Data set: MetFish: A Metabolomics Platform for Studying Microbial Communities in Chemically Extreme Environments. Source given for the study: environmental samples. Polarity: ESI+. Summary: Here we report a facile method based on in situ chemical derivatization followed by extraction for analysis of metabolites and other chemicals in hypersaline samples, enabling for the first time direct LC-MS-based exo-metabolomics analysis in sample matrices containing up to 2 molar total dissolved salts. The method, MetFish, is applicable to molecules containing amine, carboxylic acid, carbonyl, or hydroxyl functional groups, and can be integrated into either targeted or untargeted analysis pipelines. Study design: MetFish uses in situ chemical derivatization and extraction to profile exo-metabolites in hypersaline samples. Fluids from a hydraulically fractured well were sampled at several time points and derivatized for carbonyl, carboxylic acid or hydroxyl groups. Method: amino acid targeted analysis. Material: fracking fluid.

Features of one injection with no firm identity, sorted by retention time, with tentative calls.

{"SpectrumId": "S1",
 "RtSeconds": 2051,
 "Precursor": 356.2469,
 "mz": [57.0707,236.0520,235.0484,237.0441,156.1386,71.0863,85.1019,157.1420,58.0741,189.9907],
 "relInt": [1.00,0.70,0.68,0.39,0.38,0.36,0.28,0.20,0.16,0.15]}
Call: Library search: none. No formula scored well. Low-mass fragments fit 85.1019 C6H13+, 71.0863 C5H11+, 57.0707 C4H9+.

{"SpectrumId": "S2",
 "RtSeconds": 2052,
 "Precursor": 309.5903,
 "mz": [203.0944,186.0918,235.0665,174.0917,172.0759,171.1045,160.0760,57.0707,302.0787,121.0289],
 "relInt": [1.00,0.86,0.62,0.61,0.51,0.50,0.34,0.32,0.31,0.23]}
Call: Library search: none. No formula scored well. Low-mass fragments fit 57.0707 C4H9+.

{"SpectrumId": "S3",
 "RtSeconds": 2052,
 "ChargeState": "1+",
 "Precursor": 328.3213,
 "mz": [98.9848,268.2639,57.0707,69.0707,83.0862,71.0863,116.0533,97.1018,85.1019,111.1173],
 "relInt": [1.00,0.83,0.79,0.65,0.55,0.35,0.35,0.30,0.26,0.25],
 "ann": ["","C17H34NO+ loss of C3H8O","C4H9+","C5H9+","C6H11+","C5H11+","","C7H13+","C6H13+","C8H15+"]}
Call: Composition C20H42NO2+; not identified further.

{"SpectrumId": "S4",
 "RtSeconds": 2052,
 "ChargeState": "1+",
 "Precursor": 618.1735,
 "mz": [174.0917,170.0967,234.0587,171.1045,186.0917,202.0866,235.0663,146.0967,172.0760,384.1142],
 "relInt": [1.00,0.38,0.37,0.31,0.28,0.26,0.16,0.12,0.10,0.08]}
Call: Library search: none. No formula scored well. Low-mass fragments fit 146.0967 C10H12N+.

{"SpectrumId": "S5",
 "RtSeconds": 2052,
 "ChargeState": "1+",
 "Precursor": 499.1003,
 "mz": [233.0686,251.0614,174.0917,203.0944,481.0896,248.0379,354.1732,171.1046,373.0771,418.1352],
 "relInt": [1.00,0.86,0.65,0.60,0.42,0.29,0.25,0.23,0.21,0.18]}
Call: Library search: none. Candidate ion formulas, none certain: C24H23N2O6S2+ (89% of fragment height). If C24H23N2O6S2+: fragment formulas: 481.0896 C24H21N2O5S2+, 373.0771 C19H17O6S+.

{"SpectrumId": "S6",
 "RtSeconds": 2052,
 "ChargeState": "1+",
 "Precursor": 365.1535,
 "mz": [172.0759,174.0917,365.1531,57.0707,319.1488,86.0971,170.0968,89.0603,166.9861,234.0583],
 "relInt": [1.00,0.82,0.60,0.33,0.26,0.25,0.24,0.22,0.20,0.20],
 "ann": ["C11H10NO+","","precursor","C4H9+","C17H23N2O2S+ loss of CH2O2","C5H12N+","","","",""]}
Call: [M+H]+ of C18H24N2O4S; a weak lead is CC(C)CC(NS(=O)(=O)c1cccc2c(N(C)C)cccc12)C(=O)O or something close to it.
Chance of each structure for C18H24N2O4S [M+H]+: CC(C)CC(NS(=O)(=O)c1cccc2c(N(C)C)cccc12)C(=O)O 5%; CCC(C)C(NS(=O)(=O)c1cccc2c(N(C)C)cccc12)C(=O)O 5%; something else 90%

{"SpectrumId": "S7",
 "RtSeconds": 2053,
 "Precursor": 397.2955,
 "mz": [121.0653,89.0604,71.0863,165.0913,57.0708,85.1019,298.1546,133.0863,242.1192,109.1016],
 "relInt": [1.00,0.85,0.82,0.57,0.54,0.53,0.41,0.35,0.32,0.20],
 "ann": ["C8H9O+","","C5H11+","C10H13O2+","C4H9+","C6H13+","","","","C8H13+"]}
Call: [M+H]+ of C23H40O5; a weak lead is nonoxynol 4, CCCCCCCCCc1ccc(OCCOCCOCCOCCO)cc1 or something close to it.
Chance of each structure for C23H40O5 [M+H]+: CCCCCCC(C)(C)c1ccc(OCCOCCOCCOCCO)cc1 17%; nonoxynol 4, CCCCCCCCCc1ccc(OCCOCCOCCOCCO)cc1 15%; something else 68%

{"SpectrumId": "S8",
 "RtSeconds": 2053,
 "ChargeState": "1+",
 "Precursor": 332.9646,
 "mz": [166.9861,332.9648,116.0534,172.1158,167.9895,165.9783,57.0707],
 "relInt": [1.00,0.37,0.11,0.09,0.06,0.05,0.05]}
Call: The ion at 166.9861 would be the monomer if this is a proton-bound dimer. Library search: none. Candidate ion formulas, none certain: C10H6FN2O6S2+ (55% of fragment height). Top candidate: [M+H]+ of C10H5FN2O6S2.

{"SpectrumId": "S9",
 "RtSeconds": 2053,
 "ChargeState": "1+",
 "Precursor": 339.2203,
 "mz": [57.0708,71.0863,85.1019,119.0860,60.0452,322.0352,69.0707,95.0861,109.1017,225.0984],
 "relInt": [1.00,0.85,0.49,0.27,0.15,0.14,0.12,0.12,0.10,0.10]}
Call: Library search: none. No formula scored well. Low-mass fragments fit 119.0860 C9H11+, 109.1017 C8H13+, 95.0861 C7H11+, 85.1019 C6H13+, 71.0863 C5H11+, 69.0707 C5H9+, 60.0452 C2H6NO+, 57.0708 C4H9+.

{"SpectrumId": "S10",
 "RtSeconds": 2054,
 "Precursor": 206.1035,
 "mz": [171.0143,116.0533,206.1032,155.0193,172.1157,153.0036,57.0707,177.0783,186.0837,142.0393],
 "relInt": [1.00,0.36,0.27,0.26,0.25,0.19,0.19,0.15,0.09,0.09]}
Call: Ion formula probably C9H20NS2+. Much of the strong signal is not assigned to this ion.

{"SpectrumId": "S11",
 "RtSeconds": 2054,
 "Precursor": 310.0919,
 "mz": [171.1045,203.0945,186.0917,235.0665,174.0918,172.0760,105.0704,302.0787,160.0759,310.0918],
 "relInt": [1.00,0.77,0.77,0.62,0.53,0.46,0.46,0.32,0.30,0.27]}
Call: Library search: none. Candidate ion formulas, none certain: C14H16NO7+ (78% of fragment height). Top candidate: [M+H]+ of C14H15NO7. If C14H16NO7+: fragments: 186.0917 C12H12NO+, 172.0760 C11H10NO+, 160.0759 C10H10NO+, 105.0704 C8H9+.

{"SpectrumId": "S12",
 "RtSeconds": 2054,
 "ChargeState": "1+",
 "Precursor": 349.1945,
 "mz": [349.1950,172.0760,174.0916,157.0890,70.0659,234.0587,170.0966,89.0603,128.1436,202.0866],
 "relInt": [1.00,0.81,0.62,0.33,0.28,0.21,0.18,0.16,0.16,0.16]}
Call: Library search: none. Candidate ion formulas, none certain: C19H29N2O2S+ (88% of fragment height). Low-mass fragments fit 128.1436 C8H18N+, 89.0603 C4H9O2+, 70.0659 C4H8N+.

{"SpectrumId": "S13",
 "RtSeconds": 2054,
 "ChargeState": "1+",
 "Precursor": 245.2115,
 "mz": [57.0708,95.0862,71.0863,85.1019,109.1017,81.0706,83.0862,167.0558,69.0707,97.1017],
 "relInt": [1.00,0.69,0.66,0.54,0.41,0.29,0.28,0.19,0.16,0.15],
 "ann": ["C4H9+","C7H11+","C5H11+","C6H13+","C8H13+","C6H9+","C6H11+","","C5H9+","C7H13+"]}
Call: [M+H]+ of C14H28O3; a weak lead is 2-hydroxyethyl dodecanoate, CCCCCCCCCCCC(=O)OCCO or something close to it. Likely class: Fatty Acyls.
Chance of each structure for C14H28O3 [M+H]+: 2-hydroxyethyl dodecanoate, CCCCCCCCCCCC(=O)OCCO 64%; something else 36%

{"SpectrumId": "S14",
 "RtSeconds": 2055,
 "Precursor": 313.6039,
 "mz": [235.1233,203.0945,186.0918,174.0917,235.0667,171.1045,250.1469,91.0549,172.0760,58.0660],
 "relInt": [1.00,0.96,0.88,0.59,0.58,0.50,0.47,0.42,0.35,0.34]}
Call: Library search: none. No formula scored well. Low-mass fragments fit 91.0549 C7H7+, 58.0660 C3H8N+.

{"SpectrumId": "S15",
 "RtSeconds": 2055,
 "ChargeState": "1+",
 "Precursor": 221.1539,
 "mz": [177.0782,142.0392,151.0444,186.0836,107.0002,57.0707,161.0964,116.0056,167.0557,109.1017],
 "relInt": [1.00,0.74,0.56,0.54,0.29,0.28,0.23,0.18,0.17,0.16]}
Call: Ion formula probably C14H21O2+. Much of the strong signal is not assigned to this ion.

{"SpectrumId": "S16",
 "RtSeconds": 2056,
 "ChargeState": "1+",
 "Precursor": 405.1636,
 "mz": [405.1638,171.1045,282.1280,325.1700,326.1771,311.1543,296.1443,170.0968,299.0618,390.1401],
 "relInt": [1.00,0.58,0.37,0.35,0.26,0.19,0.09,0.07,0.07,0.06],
 "ann": ["precursor","","C21H16N+","","","","C22H18N+","","","C23H22N2O2S+•"]}
Call: Ion C24H25N2O2S+, likely [M+H]+ of C24H24N2O2S; structure open. Likely class: Naphthalenes.
Chance of each structure for C24H24N2O2S [M+H]+: CN(C)c1cccc2c(S(=O)(=O)c3cccc4c(N(C)C)cccc34)cccc12 30%; something else 70%

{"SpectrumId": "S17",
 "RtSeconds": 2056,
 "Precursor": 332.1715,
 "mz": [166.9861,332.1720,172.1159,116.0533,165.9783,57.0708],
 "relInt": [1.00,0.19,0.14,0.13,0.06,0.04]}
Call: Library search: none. Candidate ion formulas, none certain: C16H30NO2S2+ (83% of fragment height). Top candidate: [M+H]+ of C16H29NO2S2. If C16H30NO2S2+: fragment formulas: 172.1159 C9H18NS+, 116.0533 C5H10NS+, 57.0708 C4H9+.

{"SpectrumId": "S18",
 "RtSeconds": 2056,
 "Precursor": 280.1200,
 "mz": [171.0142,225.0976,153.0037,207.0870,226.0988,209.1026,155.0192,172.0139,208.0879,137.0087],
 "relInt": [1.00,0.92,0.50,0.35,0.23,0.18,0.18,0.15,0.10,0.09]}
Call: Ion formula probably C14H19N2O2S+. The selected precursor is its M+1 isotope peak.

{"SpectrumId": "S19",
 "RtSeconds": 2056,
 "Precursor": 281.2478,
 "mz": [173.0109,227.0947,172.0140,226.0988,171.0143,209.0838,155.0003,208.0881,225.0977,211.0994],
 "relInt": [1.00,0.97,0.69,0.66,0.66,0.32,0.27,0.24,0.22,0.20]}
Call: Composition C18H33O2+; not identified further. This ion alone may not settle the call. Much of the strong signal is not assigned to this ion.

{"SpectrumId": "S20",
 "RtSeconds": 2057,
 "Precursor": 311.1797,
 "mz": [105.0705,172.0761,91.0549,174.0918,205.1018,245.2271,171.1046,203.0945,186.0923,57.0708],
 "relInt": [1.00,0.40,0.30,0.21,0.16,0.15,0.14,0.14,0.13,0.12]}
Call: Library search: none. No formula scored well. Low-mass fragments fit 105.0705 C8H9+, 91.0549 C7H7+, 57.0708 C4H9+.

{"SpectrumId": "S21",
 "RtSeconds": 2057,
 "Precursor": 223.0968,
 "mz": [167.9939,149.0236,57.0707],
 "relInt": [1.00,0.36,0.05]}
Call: Ion C12H15O4+, likely [M+H]+ of C12H14O4; structure open. Much of the strong signal is not assigned to this ion.

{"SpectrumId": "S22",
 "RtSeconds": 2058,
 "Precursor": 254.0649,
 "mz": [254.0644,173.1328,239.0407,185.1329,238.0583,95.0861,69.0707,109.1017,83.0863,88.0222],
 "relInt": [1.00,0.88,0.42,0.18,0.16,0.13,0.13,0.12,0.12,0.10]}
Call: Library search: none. No formula scored well. Low-mass fragments fit 95.0861 C7H11+, 69.0707 C5H9+.

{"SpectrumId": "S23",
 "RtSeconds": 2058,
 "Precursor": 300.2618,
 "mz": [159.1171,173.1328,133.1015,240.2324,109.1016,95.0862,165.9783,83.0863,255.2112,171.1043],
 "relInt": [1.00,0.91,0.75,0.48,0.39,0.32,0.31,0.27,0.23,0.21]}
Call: Ion formula probably C18H35O3+. The selected precursor is its M+1 isotope peak.

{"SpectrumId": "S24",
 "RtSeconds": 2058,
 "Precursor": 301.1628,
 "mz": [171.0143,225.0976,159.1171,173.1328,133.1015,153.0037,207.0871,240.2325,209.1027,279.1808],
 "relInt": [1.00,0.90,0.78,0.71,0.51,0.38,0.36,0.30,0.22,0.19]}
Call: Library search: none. No formula scored well. Low-mass fragments fit 173.1328 C13H17+, 159.1171 C12H15+, 133.1015 C10H13+.

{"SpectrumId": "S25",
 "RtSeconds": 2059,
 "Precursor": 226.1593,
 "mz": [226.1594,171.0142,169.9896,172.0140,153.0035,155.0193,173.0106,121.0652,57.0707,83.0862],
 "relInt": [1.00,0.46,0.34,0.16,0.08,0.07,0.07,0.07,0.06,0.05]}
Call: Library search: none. No formula scored well. Low-mass fragments fit 57.0707 C4H9+.

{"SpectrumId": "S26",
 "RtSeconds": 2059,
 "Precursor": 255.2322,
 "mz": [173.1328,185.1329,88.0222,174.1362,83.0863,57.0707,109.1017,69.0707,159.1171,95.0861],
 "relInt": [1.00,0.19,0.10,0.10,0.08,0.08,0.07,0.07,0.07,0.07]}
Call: Composition C16H31O2+; not identified further. Much of the strong signal is not assigned to this ion.

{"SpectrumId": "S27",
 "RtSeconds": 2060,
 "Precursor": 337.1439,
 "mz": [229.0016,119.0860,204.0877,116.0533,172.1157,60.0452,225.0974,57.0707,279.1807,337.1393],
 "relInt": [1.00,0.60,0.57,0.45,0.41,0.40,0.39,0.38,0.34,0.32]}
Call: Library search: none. No formula scored well. Low-mass fragments fit 119.0860 C9H11+, 60.0452 C2H6NO+, 57.0707 C4H9+.

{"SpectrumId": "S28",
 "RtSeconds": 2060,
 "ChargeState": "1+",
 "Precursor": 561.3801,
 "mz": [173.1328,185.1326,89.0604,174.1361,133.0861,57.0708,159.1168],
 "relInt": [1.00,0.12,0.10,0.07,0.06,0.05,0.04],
 "ann": ["C13H17+","C14H17+","","","","C4H9+","C12H15+"]}
Call: Ion formula probably C33H53O7+.

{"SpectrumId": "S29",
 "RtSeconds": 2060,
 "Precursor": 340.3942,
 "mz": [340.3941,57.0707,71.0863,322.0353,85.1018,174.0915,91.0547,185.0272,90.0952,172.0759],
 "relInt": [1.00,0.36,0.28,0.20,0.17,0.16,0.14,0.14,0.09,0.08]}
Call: Ion formula probably C23H50N+.

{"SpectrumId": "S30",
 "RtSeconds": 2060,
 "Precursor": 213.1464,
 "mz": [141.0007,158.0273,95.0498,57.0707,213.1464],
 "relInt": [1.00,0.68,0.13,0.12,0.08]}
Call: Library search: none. No formula scored well. Low-mass fragments fit 57.0707 C4H9+.

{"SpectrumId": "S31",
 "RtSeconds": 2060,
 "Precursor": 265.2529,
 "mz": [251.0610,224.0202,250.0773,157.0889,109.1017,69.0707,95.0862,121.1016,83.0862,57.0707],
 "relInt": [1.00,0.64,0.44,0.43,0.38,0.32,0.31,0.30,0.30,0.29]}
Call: Composition C18H33O+; not identified further.

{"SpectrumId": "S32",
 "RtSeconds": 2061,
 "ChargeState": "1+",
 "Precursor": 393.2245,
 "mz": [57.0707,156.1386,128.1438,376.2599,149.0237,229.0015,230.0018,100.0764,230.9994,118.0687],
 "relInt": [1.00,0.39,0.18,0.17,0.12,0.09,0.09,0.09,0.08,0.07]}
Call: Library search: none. No formula scored well. Low-mass fragments fit 128.1438 C8H18N+, 100.0764 C5H10NO+, 57.0707 C4H9+.

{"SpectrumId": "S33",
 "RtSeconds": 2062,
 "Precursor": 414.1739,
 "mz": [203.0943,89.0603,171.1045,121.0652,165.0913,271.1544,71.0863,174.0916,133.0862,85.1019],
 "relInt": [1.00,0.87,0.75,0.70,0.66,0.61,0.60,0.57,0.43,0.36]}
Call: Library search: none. Candidate ion formulas, none certain: C17H29NNaO9+ (84% of fragment height). Low-mass fragments fit 121.0652 C8H9O+, 89.0603 C4H9O2+, 85.1019 C6H13+, 71.0863 C5H11+.

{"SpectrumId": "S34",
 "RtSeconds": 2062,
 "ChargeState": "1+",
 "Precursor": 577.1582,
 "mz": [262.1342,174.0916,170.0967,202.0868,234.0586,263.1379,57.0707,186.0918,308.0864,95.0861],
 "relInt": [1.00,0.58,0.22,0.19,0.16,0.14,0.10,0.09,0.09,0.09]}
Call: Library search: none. No formula scored well. Low-mass fragments fit 95.0861 C7H11+, 57.0707 C4H9+.
